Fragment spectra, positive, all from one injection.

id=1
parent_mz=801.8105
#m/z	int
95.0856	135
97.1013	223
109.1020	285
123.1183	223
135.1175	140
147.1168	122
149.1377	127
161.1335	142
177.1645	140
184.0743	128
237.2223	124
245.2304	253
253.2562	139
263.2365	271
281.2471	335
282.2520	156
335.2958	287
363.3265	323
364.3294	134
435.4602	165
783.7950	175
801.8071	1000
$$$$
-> Precursor loses H2O to 783.7950. By mass alone: 161.1335 C12H17+, 147.1168 C11H15+, 135.1175 C10H15+, 123.1183 C9H15+, 109.1020 C8H13+, 97.1013 C7H13+, 95.0856 C7H11+. Retention time: 16.6 min.

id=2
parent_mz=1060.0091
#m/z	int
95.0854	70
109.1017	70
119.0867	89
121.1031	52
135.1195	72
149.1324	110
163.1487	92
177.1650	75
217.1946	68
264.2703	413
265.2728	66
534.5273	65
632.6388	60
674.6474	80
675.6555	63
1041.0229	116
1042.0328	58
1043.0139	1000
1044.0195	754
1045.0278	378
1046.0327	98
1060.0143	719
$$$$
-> By mass alone: 163.1487 C12H19+, 149.1324 C11H17+, 119.0867 C9H11+, 109.1017 C8H13+, 95.0854 C7H11+. Retention time: 16.6 min.

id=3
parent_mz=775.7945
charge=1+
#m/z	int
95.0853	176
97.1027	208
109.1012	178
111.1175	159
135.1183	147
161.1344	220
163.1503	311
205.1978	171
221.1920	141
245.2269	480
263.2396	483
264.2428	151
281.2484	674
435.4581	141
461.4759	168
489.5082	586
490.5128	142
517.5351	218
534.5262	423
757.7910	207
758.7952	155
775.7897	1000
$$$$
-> By mass alone: 135.1183 C10H15+, 111.1175 C8H15+, 109.1012 C8H13+, 95.0853 C7H11+. Retention time: 16.7 min.

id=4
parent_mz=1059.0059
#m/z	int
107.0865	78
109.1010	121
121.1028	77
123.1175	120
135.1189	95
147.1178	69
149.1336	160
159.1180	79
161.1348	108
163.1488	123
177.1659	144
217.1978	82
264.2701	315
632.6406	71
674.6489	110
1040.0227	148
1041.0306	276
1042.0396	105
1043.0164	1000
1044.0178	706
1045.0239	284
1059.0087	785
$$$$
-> By mass alone: 163.1488 C12H19+, 159.1180 C12H15+, 149.1336 C11H17+, 147.1178 C11H15+, 123.1175 C9H15+, 109.1010 C8H13+, 107.0865 C8H11+. Retention time: 16.6 min.

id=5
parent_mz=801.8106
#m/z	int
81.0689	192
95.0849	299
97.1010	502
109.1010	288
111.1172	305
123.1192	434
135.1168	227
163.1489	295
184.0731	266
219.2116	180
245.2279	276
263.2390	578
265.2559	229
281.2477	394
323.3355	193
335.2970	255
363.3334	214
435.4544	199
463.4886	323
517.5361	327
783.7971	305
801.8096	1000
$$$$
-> Precursor loses H2O to 783.7971. By mass alone: 163.1489 C12H19+, 135.1168 C10H15+, 111.1172 C8H15+, 109.1010 C8H13+, 97.1010 C7H13+. Retention time: 16.7 min.

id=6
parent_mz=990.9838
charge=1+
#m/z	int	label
594.5885	99
622.6182	772	C40H80NO3+
623.6217	339
624.6235	172
636.6330	127	C41H82NO3+
637.6361	127
640.6277	87	C40H82NO4+
650.6479	1000	C42H84NO3+
651.6527	581
652.6524	186
668.6644	102
678.6817	246	C44H88NO3+
679.6842	140
706.7126	827	C46H92NO3+
707.7168	472
708.7227	153
724.7208	77	C46H94NO4+
972.9751	979	C64H126NO4+ loss of H2O
973.9762	726
974.9780	331
975.9714	140
990.9860	693	precursor
$$$$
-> Likely formula C64H127NO5 ([M+H]+, ion C64H128NO5+). Class: Fatty Acyls. Retention time: 16.7 min.
Structure candidates for C64H127NO5 [M+H]+, most likely first: CCCCCCCCCCCCCCCCCCCCCC(=O)OCCCCCCCCCCCCCCCCCCCCCCCC(=O)NC(CO)C(O)CCCCCCCCCCCCCCC 0.04; CCCCCCCCCCCCCCCCCCCCCC(O)C(CO)NC(=O)CCCCCCCCCCCCCCCCCCCCCOC(=O)CCCCCCCCCCCCCCCCC 0.03; CCCCCCCCCCCCCCCCCC(=O)OCCCCCCCCCCCCCCCCCCCCCCCCCC(=O)NC(CO)C(O)CCCCCCCCCCCCCCCCC 0.03; none of these 0.90

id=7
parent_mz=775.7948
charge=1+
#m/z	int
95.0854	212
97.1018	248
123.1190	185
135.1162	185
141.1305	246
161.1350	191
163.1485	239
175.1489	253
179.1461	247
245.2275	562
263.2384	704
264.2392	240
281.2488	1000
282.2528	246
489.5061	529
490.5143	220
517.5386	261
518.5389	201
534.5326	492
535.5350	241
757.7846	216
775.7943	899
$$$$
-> Precursor loses H2O to 757.7846. By mass alone: 163.1485 C12H19+, 97.1018 C7H13+, 95.0854 C7H11+. Retention time: 16.7 min.

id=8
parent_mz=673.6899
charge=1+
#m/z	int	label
95.0857	104	C7H11+
97.1017	86	C7H13+
105.0699	86	C8H9+
109.1016	145	C8H13+
119.0862	107	C9H11+
121.1019	177	C9H13+
123.1176	102	C9H15+
133.1035	214
135.1180	187	C10H15+
147.1178	212	C11H15+
149.1331	161	C11H17+
161.1343	192
163.1494	137	C12H19+
165.1281	195	C11H17O+
175.1486	231	C13H19+
179.1812	117	C13H23+
189.1630	169
221.2282	96	C16H29+
245.2274	1000	C18H29+
246.2314	320
263.2387	991	C18H31O+
264.2422	357
$$$$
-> [M+H]+ of C46H88O2; a weak lead is octacosyl (9Z,12Z)-octadeca-9,12-dienoate, CCCCCC=CCC=CCCCCCCCC(=O)OCCCCCCCCCCCCCCCCCCCCCCCCCCCC or something close to it. Class: Fatty Acyls. Retention time: 16.7 min.
Structure candidates for C46H88O2 [M+H]+, most likely first: 25-methylheptacosyl (9Z,12Z)-octadeca-9,12-dienoate, CCCCCC=CCC=CCCCCCCCC(=O)OCCCCCCCCCCCCCCCCCCCCCCCCC(C)CC 0.09; octacosyl (9Z,12Z)-octadeca-9,12-dienoate, CCCCCC=CCC=CCCCCCCCC(=O)OCCCCCCCCCCCCCCCCCCCCCCCCCCCC 0.08; 26-methylheptacosyl (9Z,12Z)-octadeca-9,12-dienoate, CCCCCC=CCC=CCCCCCCCC(=O)OCCCCCCCCCCCCCCCCCCCCCCCCCC(C)C 0.04; none of these 0.79

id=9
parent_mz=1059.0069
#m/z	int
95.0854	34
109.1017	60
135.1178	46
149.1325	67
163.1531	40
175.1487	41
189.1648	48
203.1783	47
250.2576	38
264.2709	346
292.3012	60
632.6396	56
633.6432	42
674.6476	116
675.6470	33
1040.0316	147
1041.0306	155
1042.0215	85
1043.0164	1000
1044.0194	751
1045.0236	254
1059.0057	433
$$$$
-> By mass alone: 149.1325 C11H17+, 109.1017 C8H13+. Retention time: 16.7 min.

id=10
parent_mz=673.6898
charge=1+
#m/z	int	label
81.0692	130	C6H9+
95.0849	127	C7H11+
109.1016	141	C8H13+
119.0872	87
121.1028	146
123.1165	88	C9H15+
133.1008	91	C10H13+
135.1157	96
147.1174	265	C11H15+
149.1327	162	C11H17+
161.1332	190	C12H17+
163.1469	116
165.1280	86	C11H17O+
175.1492	247	C13H19+
189.1666	157
203.1809	84	C15H23+
221.2275	82	C16H29+
245.2280	1000	C18H29+
246.2306	200
263.2394	830	C18H31O+
264.2401	199
264.2700	93
$$$$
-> [M+H]+ of C46H88O2; a weak lead is octacosyl (9Z,12Z)-octadeca-9,12-dienoate, CCCCCC=CCC=CCCCCCCCC(=O)OCCCCCCCCCCCCCCCCCCCCCCCCCCCC or something close to it. Class: Fatty Acyls. Retention time: 16.7 min.
Structure candidates for C46H88O2 [M+H]+, most likely first: 25-methylheptacosyl (9Z,12Z)-octadeca-9,12-dienoate, CCCCCC=CCC=CCCCCCCCC(=O)OCCCCCCCCCCCCCCCCCCCCCCCCC(C)CC 0.09; octacosyl (9Z,12Z)-octadeca-9,12-dienoate, CCCCCC=CCC=CCCCCCCCC(=O)OCCCCCCCCCCCCCCCCCCCCCCCCCCCC 0.08; 26-methylheptacosyl (9Z,12Z)-octadeca-9,12-dienoate, CCCCCC=CCC=CCCCCCCCC(=O)OCCCCCCCCCCCCCCCCCCCCCCCCCC(C)C 0.04; none of these 0.79

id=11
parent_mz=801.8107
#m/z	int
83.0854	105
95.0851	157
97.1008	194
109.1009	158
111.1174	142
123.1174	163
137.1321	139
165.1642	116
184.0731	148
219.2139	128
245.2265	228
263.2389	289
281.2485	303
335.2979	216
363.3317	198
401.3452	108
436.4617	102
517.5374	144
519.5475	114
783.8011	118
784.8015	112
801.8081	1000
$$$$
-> Precursor loses H2O to 783.8011. By mass alone: 165.1642 C12H21+, 123.1174 C9H15+, 111.1174 C8H15+, 109.1009 C8H13+, 97.1008 C7H13+, 83.0854 C6H11+. Retention time: 16.7 min.

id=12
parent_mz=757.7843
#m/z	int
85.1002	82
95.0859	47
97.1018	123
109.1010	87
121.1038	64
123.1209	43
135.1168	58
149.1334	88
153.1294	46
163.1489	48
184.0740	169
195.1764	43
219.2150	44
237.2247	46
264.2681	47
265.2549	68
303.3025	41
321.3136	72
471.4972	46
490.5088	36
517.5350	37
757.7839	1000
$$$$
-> By mass alone: 163.1489 C12H19+, 149.1334 C11H17+, 135.1168 C10H15+, 109.1010 C8H13+, 97.1018 C7H13+, 95.0859 C7H11+. Retention time: 16.7 min.

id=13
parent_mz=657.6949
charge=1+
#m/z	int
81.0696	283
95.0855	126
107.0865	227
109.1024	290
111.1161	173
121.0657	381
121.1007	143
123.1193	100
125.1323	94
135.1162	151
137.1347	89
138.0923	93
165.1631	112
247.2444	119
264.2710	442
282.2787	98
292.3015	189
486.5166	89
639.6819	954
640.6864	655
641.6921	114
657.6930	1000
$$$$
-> Precursor loses H2O to 639.6819. By mass alone: 138.0923 C8H12NO+, 125.1323 C9H17+, 121.0657 C8H9O+, 109.1024 C8H13+, 107.0865 C8H11+, 95.0855 C7H11+, 81.0696 C6H9+. Retention time: 16.7 min.

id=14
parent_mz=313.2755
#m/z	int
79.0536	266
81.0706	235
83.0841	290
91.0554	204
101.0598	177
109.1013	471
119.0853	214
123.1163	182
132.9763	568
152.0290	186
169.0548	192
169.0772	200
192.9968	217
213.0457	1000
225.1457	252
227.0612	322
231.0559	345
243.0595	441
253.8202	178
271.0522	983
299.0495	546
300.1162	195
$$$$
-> Ion formula probably C19H37O3+. This spectrum alone may not be enough to confirm it. Much of the strong signal is not assigned to this ion. Retention time: 16.7 min.

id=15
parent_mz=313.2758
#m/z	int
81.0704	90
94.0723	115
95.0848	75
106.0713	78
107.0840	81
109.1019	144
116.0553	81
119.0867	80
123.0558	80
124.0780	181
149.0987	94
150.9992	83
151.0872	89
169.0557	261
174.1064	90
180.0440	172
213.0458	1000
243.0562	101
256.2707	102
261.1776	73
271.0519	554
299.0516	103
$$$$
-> Ion formula probably C19H37O3+. This spectrum alone may not be enough to confirm it. Much of the strong signal is not assigned to this ion. Retention time: 16.6 min.

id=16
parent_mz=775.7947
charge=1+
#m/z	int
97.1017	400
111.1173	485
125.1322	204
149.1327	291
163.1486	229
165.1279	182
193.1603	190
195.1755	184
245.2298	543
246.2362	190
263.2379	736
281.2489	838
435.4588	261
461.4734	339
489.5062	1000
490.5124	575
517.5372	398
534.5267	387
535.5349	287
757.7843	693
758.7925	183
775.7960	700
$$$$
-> Precursor loses H2O to 757.7843. By mass alone: 163.1486 C12H19+, 149.1327 C11H17+, 125.1322 C9H17+, 111.1173 C8H15+, 97.1017 C7H13+. Retention time: 16.6 min.

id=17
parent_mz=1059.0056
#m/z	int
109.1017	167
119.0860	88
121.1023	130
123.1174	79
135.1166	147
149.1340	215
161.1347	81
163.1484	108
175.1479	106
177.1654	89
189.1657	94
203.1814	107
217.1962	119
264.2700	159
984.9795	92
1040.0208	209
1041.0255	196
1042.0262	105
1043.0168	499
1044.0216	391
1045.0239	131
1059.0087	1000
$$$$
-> By mass alone: 163.1484 C12H19+, 149.1340 C11H17+, 135.1166 C10H15+, 123.1174 C9H15+, 121.1023 C9H13+, 119.0860 C9H11+, 109.1017 C8H13+. Retention time: 16.6 min.

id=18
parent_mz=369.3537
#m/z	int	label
91.0530	202
95.0854	448	C7H11+
105.0723	413
109.1032	872
117.0697	232	C9H9+
119.0857	247	C9H11+
121.1014	437	C9H13+
123.1183	291	C9H15+
133.1009	481	C10H13+
135.1180	358	C10H15+
147.1166	793	C11H15+
149.1339	1000	C11H17+
161.1351	965
163.0385	190
163.1489	504	C12H19+
175.1482	432	C13H19+
187.1496	344	C14H19+
189.1651	321	C14H21+
201.1672	287
203.1805	458	C15H23+
243.2121	276	C18H27+
369.3501	437	precursor
$$$$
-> [M+H-2H2O]+ of C27H48O2; a weak lead is 5beta-cholestane-3alpha,7alpha-diol, CC(C)CCCC(C)C1CCC2C3C(O)CC4CC(O)CCC4(C)C3CCC12C or something close to it. Class: Steroids and steroid derivatives. Retention time: 16.7 min.
Structure candidates for C27H48O2 [M+H-2H2O]+, most likely first: 5-beta-cholestan-3-beta,6-beta-diol, CC(C)CCCC(C)C1CCC2C3CC(O)C4CC(O)CCC4(C)C3CCC12C 0.13; CC(C)CCCC(C)C1CCC2C3CCC4CC(O)CC(O)C4(C)C3CCC12C 0.06; 5beta-cholestane-3alpha,7alpha-diol, CC(C)CCCC(C)C1CCC2C3C(O)CC4CC(O)CCC4(C)C3CCC12C 0.05; 5alpha-Hydroxycholesterol, CC(C)CCCC(C)C1CCC2C3CCC4(O)CC(O)CCC4(C)C3CCC12C 0.05; none of these 0.71

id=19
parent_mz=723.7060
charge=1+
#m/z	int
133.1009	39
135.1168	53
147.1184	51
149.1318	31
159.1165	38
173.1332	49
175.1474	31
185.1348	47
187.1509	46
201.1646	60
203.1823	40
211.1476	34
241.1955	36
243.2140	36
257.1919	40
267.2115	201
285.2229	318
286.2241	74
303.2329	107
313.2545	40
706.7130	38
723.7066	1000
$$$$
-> Tentative formulas, best first: C50H91O2+ (70% of fragment height). The first would be C50H90O2 as [M+H]+. If C50H91O2+: assigned ions: 313.2545 C22H33O+, 303.2329 C20H31O2+, 285.2229 C20H29O+, 267.2115 C20H27+, 257.1919 C18H25O+, 241.1955 C18H25+, 211.1476 C16H19+, 201.1646 C15H21+, 173.1332 C13H17+, 159.1165 C12H15+, 147.1184 C11H15+, 135.1168 C10H15+, 133.1009 C10H13+. Retention time: 16.7 min.

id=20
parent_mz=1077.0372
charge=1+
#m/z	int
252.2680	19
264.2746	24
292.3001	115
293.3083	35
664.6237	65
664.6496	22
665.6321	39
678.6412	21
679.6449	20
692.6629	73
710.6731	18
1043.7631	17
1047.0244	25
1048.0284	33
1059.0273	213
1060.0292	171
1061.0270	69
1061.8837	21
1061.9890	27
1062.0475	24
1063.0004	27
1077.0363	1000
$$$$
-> Precursor loses H2O to 1059.0273, CH2O to 1047.0244. Retention time: 16.6 min.

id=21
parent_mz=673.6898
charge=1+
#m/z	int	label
91.0542	105	C7H7+
95.0854	129	C7H11+
109.1016	149	C8H13+
121.1022	117	C9H13+
133.1030	206
135.1176	123	C10H15+
147.1171	232	C11H15+
149.1326	273	C11H17+
153.1280	92	C10H17O+
161.1345	120
163.1483	182	C12H19+
165.1299	158
167.1432	102	C11H19O+
175.1484	255	C13H19+
179.1439	147	C12H19O+
189.1652	142	C14H21+
245.2281	1000	C18H29+
246.2320	199
263.2387	1000	C18H31O+
264.2432	185
657.6993	94
673.6808	172	precursor
$$$$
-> [M+H]+ of C46H88O2; a weak lead is octacosyl (9Z,12Z)-octadeca-9,12-dienoate, CCCCCC=CCC=CCCCCCCCC(=O)OCCCCCCCCCCCCCCCCCCCCCCCCCCCC or something close to it. Class: Fatty Acyls. Retention time: 16.7 min.
Structure candidates for C46H88O2 [M+H]+, most likely first: 25-methylheptacosyl (9Z,12Z)-octadeca-9,12-dienoate, CCCCCC=CCC=CCCCCCCCC(=O)OCCCCCCCCCCCCCCCCCCCCCCCCC(C)CC 0.09; octacosyl (9Z,12Z)-octadeca-9,12-dienoate, CCCCCC=CCC=CCCCCCCCC(=O)OCCCCCCCCCCCCCCCCCCCCCCCCCCCC 0.08; 26-methylheptacosyl (9Z,12Z)-octadeca-9,12-dienoate, CCCCCC=CCC=CCCCCCCCC(=O)OCCCCCCCCCCCCCCCCCCCCCCCCCC(C)C 0.04; none of these 0.79

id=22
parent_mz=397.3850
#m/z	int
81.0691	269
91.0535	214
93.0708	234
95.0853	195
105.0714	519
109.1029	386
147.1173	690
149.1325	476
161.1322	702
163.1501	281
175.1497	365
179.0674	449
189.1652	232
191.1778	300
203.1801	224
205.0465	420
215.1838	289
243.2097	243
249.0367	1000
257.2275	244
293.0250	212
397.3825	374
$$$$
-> Ion formula probably C29H49+. Retention time: 16.6 min.
